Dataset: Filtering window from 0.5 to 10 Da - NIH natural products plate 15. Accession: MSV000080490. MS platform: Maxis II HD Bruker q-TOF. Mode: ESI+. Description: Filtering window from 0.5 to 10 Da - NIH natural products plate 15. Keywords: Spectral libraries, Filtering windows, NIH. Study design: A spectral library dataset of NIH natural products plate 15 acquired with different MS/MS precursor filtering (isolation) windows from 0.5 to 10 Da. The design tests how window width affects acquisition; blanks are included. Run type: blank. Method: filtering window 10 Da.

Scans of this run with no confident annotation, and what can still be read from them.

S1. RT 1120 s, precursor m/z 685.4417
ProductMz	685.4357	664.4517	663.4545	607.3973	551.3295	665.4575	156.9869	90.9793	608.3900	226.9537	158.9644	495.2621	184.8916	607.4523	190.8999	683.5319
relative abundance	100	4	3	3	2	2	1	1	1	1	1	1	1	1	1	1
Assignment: Ion formula C42H63NaO4P+; adduct and structure open. This scan alone may not settle the call.

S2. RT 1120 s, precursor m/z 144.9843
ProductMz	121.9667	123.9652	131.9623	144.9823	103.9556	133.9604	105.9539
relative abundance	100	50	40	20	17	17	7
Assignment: Likely inorganic or metal-containing ion.

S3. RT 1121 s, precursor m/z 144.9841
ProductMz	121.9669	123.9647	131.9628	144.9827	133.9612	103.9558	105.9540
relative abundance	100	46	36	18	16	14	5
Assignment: Likely inorganic or metal-containing ion.

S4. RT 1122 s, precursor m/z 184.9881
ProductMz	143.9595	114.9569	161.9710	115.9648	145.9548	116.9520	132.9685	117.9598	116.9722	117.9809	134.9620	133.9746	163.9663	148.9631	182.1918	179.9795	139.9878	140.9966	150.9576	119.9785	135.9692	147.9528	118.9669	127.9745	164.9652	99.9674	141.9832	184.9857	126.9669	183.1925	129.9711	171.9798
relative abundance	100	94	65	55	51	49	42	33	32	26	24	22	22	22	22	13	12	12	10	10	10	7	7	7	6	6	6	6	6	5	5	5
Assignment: Likely inorganic or metal-containing ion.

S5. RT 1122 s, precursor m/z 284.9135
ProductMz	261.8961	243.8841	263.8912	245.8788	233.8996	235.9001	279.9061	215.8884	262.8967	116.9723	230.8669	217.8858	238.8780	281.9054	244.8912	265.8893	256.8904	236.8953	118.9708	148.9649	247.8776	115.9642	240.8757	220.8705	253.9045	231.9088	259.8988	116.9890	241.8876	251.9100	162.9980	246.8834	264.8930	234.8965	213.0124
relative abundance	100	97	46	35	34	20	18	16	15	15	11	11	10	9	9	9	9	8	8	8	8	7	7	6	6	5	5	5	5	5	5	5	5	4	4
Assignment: Likely inorganic or metal-containing ion.

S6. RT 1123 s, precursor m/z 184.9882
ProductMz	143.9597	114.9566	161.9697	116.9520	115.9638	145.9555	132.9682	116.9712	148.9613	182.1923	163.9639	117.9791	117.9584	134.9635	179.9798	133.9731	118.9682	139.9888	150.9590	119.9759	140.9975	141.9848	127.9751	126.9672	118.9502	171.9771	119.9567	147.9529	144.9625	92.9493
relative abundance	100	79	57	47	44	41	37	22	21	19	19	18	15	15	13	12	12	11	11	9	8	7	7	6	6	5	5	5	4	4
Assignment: Likely inorganic or metal-containing ion.

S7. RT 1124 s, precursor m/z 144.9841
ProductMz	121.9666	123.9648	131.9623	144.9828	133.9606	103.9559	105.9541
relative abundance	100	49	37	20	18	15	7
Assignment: Likely inorganic or metal-containing ion.

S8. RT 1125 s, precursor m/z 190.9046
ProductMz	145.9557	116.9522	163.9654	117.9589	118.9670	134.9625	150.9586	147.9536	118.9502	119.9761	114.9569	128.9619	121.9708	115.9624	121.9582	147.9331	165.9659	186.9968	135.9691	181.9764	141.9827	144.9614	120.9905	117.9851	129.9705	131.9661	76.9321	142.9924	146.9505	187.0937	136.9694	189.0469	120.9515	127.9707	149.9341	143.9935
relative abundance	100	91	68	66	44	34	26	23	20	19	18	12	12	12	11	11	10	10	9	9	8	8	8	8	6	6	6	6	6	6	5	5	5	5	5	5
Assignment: Likely inorganic or metal-containing ion.
